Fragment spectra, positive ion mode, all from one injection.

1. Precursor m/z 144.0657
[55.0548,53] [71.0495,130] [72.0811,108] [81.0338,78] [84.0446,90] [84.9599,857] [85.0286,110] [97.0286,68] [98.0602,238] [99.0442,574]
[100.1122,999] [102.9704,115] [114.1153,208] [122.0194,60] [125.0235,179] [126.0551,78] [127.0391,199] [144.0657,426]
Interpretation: Composition C6H10NO3+; not identified further. Some main peaks are unassigned, so the spectrum may be mixed. RT = 0.2 min

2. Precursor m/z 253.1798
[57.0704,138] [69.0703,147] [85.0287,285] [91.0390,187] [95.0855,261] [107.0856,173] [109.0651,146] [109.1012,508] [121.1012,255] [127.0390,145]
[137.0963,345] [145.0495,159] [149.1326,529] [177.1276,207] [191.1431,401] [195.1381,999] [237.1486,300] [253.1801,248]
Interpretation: Tentative formulas, best first: C15H25O3+ (96% of fragment height). Under C15H25O3+: fragment formulas: 237.1486 C14H21O3+, 195.1381 C12H19O2+, 191.1431 C13H19O+, 177.1276 C12H17O+, 149.1326 C11H17+, 137.0963 C9H13O+, 127.0390 C6H7O3+, 121.1012 C9H13+, 109.1012 C8H13+, 109.0651 C7H9O+, 107.0856 C8H11+, 95.0855 C7H11+, 91.0390 C3H7O3+, 85.0287 C4H5O2+, 69.0703 C5H9+, 57.0704 C4H9+. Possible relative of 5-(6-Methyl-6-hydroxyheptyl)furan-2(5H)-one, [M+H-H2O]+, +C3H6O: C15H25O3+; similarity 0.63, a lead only. RT = 4.0 min

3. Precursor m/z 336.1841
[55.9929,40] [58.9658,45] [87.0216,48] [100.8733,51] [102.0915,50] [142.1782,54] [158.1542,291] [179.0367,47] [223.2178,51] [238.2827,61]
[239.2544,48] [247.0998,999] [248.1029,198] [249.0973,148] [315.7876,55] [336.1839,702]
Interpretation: By mass alone: 158.1542 C9H20NO+, 102.0915 C5H12NO+. Tentative formulas, best first: C15H30NO5S+ (41% of fragment height). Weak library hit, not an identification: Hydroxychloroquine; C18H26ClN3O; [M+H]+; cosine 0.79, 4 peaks. RT = 2.0 min

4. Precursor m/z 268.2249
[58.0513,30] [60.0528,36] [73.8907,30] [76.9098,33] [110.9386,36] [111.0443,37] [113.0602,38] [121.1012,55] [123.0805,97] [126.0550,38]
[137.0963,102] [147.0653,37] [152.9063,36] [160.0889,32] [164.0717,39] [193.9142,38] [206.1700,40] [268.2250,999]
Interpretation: Composition C14H31NNaO2+; not identified further. Another ion of the same compound would help confirm this. RT = 3.5 min

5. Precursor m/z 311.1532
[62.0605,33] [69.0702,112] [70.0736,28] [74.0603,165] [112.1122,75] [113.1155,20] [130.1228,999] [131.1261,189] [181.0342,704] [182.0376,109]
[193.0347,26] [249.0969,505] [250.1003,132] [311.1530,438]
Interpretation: By mass alone: 130.1228 C7H16NO+, 112.1122 C7H14N+, 74.0603 C3H8NO+, 69.0702 C5H9+. RT = 1.2 min

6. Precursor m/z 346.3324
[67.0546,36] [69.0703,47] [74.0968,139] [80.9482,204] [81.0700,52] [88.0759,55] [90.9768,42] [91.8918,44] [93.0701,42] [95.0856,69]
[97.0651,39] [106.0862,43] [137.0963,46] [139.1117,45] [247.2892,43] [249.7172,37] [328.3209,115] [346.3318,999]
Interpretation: Mass differences fit H2O to 328.3209. By mass alone: 139.1117 C9H15O+, 137.0963 C9H13O+, 106.0862 C4H12NO2+, 97.0651 C6H9O+, 95.0856 C7H11+, 93.0701 C7H9+, 88.0759 C4H10NO+, 81.0700 C6H9+, 74.0968 C4H12N+, 69.0703 C5H9+, 67.0546 C5H7+. RT = 3.9 min

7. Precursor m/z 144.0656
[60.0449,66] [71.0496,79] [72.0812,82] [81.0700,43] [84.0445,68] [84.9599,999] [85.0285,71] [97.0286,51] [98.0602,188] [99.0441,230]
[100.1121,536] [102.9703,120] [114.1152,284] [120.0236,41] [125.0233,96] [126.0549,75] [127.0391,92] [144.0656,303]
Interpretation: Composition C6H10NO3+; not identified further. Some main peaks are unassigned, so the spectrum may be mixed. RT = 2.0 min

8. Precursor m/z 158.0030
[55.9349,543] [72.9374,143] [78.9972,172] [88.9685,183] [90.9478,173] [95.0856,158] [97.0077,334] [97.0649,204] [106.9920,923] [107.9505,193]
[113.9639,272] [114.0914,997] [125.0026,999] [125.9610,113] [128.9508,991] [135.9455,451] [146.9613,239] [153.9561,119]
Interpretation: Likely inorganic or metal-containing ion. (p = 0.80). RT = 1.0 min

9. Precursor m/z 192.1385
[58.0657,129](C3H8N+) [59.0497,94](C3H7O+) [71.0495,34] [73.0287,94] [91.8906,42] [91.8932,39] [98.0602,41](C5H8NO+) [100.0758,75](C5H10NO+ from *C(=O)N(CC)CC) [107.0701,32] [109.0648,41](C7H9O+)
[119.0493,999](C8H7O+ from *C(=O)c1cccc(C)c1) [120.0526,50] [128.0191,75] [133.0650,38] [135.0443,251] [135.1166,43](C10H15+) [149.0596,44] [192.1384,859](precursor)
Interpretation: [M+H]+ of C12H17NO, probably DEET, CCN(CC)C(=O)c1cccc(C)c1. (p = 0.88). RT = 3.7 min.
Chance of each structure for C12H17NO [M+H]+: DEET, CCN(CC)C(=O)c1cccc(C)c1 88%; N,N-diethyl-4-methylbenzamide, CCN(CC)C(=O)c1ccc(C)cc1 3%; something else 9%

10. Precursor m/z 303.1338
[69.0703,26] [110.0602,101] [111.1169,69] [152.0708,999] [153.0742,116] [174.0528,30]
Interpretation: The ion at 152.0708 would be the monomer if this is a proton-bound dimer. By mass alone: 152.0708 C8H10NO2+, 111.1169 C8H15+, 110.0602 C6H8NO+. Tentative formulas, best first: C16H19N2O4+ (70% of fragment height). RT = 0.8 min

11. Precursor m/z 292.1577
[58.0657,112](C3H8N+) [69.0703,47](C5H9+) [114.1279,999](C7H16N+ from *C(C)CCCNCC) [115.1310,67] [179.0372,572](C9H8ClN2+ from *Nc1ccnc2cc(Cl)ccc12) [180.0405,61] [181.0345,96] [224.0298,29] [247.1000,351](C14H16ClN2+) [248.1034,45]
[249.0964,73] [292.1578,664](precursor)
Interpretation: [M+H]+ of C16H22ClN3, probably Desethylchloroquine, CCNCCCC(C)Nc1ccnc2cc(Cl)ccc12. (p = 0.77). RT = 1.3 min.
Chance of each structure for C16H22ClN3 [M+H]+: Desethylchloroquine, CCNCCCC(C)Nc1ccnc2cc(Cl)ccc12 77%; CC(CCCN(C)C)Nc1ccnc2cc(Cl)ccc12 3%; something else 20%

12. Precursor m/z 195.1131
[58.0656,58](C3H8N+) [70.0655,336](C4H8N+) [71.0689,39] [81.0336,30](C5H5O+) [89.0598,79] [98.0602,112](C5H8NO+) [110.0601,40](C6H8NO+) [115.0578,29] [131.9511,43] [133.0861,37]
[134.0597,33](C8H8NO+) [135.0442,212](C8H7O2+) [136.0757,32](C8H10NO+) [149.9615,36] [151.0757,32](C9H11O2+) [152.0708,55](C8H10NO2+) [178.0863,57](C10H12NO2+) [195.1129,999](precursor)
Interpretation: Tentatively O=C1C2CCCN2C(=O)C2CCCN12 or a related isomer (C10H14N2O2, [M+H]+). (p = 0.67). RT = 0.9 min.
Chance of each structure for C10H14N2O2 [M+H]+: O=C1C2CCCN2C(=O)C2CCCN12 67%; 1,7-diazacyclododeca-4,10-diene-2,8-dione, O=C1CC=CCNC(=O)CC=CCN1 8%; C=CCC1NC(=O)C2CCCN2C1=O 3%; something else 22%

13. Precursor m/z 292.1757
[67.0546,149](C5H7+) [71.0859,120](C5H11+) [79.0545,119](C6H7+) [81.0702,210](C6H9+) [90.9768,340] [93.0700,174](C7H9+) [95.0856,159](C7H11+) [97.1014,155](C7H13+) [99.0807,122](C6H11O+) [100.0757,132](C5H10NO+)
[107.0855,126](C8H11+) [109.1014,190](C8H13+) [125.0962,190](C8H13O+) [151.1119,111](C10H15O+) [158.9642,145] [165.1276,124](C11H17O+) [171.1381,999](C10H19O2+) [277.2166,422]
Interpretation: Ion formula probably C13H26NO6+. (p = 0.57). RT = 3.9 min

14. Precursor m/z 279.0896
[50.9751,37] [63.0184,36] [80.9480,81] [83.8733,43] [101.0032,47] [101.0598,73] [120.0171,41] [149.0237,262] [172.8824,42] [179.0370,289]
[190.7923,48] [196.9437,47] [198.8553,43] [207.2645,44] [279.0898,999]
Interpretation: By mass alone: 101.0598 C5H9O2+. Tentative formulas, best first: C14H16ClN2O2+ (42% of fragment height). RT = 1.6 min

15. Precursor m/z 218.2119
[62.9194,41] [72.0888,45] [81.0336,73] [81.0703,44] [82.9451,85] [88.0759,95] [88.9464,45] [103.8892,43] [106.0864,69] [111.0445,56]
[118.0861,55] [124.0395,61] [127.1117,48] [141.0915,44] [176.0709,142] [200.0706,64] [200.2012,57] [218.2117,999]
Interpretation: Ion formula probably C12H28NO2+. RT = 1.5 min

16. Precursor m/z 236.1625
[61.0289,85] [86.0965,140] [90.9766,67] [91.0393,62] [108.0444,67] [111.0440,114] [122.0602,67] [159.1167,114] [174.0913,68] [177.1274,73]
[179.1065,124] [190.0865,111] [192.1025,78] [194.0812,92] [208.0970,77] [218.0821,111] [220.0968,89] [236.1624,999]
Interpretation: Composition C12H23NNaO2+; not identified further. Another ion of the same compound would help confirm this. RT = 3.6 min

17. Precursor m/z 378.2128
[57.0340,82](C3H5O+) [69.0703,103](C5H9+) [74.0968,812] [81.0701,66](C6H9+) [83.0493,58](C5H7O+) [91.8920,91] [93.9885,64] [95.0856,99](C7H11+) [97.0650,77](C6H9O+) [101.0597,67](C5H9O2+)
[111.0442,137](C6H7O2+) [129.0546,140](C6H9O3+) [215.1282,999](C11H19O4+) [216.1317,86] [257.1589,60] [318.2127,76] [336.6872,61] [341.0378,75]
Interpretation: Ion formula probably C17H32NO8+. (p = 0.79). RT = 3.6 min

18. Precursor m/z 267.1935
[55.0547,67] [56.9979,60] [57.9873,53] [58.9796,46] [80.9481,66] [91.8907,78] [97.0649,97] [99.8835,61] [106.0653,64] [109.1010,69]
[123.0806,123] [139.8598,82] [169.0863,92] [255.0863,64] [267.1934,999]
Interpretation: Composition C14H28NaO3+; not identified further. Another ion of the same compound would help confirm this. RT = 3.4 min

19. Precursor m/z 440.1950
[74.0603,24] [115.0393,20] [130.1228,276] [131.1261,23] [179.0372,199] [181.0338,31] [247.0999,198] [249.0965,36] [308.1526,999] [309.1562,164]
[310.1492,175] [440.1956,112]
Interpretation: Mass differences fit C5H8O4 to 308.1526. By mass alone: 130.1228 C7H16NO+. RT = 1.0 min

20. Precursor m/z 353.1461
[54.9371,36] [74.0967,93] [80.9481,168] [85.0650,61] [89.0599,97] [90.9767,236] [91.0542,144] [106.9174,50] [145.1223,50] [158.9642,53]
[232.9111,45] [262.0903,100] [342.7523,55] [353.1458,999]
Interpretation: Ion formula probably C25H22P+. RT = 3.8 min

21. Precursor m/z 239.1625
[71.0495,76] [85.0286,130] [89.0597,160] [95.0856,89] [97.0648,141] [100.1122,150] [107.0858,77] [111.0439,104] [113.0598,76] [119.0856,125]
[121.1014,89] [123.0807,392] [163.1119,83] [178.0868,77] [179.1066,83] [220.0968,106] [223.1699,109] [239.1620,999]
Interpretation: By mass alone: 163.1119 C11H15O+, 121.1014 C9H13+, 119.0856 C9H11+, 113.0598 C6H9O2+, 111.0439 C6H7O2+, 100.1122 C6H14N+, 97.0648 C6H9O+, 95.0856 C7H11+, 89.0597 C4H9O2+, 85.0286 C4H5O2+, 71.0495 C4H7O+. Often a marker: 89.0597 (polyethylene glycol unit); isomers are possible. RT = 2.8 min

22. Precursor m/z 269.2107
[57.0704,98](C4H9+) [69.0703,88](C5H9+) [71.0495,84](C4H7O+) [80.9481,134] [81.0700,422](C6H9+) [93.0699,181](C7H9+) [95.0856,359](C7H11+) [107.0856,116](C8H11+) [109.1013,193](C8H13+) [121.1012,150](C9H13+)
[123.0807,108](C8H11O+) [123.1167,101](C9H15+) [132.9874,101] [133.1012,114](C10H13+) [215.1800,89](C16H23+) [225.1487,999](C13H21O3+) [251.2008,248](C16H27O2+) [269.2092,111](precursor)
Interpretation: Ion formula probably C16H29O3+. (p = 0.83). RT = 4.1 min

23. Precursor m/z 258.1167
[104.1071,181](C5H14NO+) [122.0600,40] [123.0678,46] [124.0759,24] [135.1044,146](C9H13N+•) [136.0758,138](C8H10NO+) [137.0836,43] [140.0683,41] [150.0915,245](C9H12NO+) [151.0944,24]
[164.1073,27] [180.1020,62](C10H14NO2+) [195.1255,999](C11H17NO2+•) [196.1288,105] [258.1164,69](precursor)
Interpretation: Ion C12H20NO3S+, likely [M+H]+ of C12H19NO3S; structure open. (p = 0.86). RT = 1.1 min.
Chance of each structure for C12H19NO3S [M+H]+: COCCCOc1ccnc(CS(C)=O)c1C 28%; something else 72%

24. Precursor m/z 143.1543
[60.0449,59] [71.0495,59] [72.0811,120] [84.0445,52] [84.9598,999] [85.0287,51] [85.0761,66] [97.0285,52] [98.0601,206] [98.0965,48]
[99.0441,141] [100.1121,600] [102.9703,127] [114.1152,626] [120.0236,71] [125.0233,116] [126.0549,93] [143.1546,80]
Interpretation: Ion C8H19N2+, likely [M+H]+ of C8H18N2; structure open. Some main peaks are unassigned, so the spectrum may be mixed. RT = 2.1 min

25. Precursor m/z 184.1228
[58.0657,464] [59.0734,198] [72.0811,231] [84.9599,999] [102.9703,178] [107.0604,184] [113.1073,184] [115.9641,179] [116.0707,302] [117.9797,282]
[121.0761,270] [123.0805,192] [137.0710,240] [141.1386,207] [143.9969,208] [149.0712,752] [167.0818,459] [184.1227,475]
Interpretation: Unknown. RT = 2.5 min

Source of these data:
Organism: Homo sapiens
Mass spectrometer: Q Exactive
Study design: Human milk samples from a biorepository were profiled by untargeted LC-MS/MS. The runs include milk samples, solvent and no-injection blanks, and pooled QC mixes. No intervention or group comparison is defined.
Sample: material: human milk
Keywords: Human milk, Breastmilk
Repository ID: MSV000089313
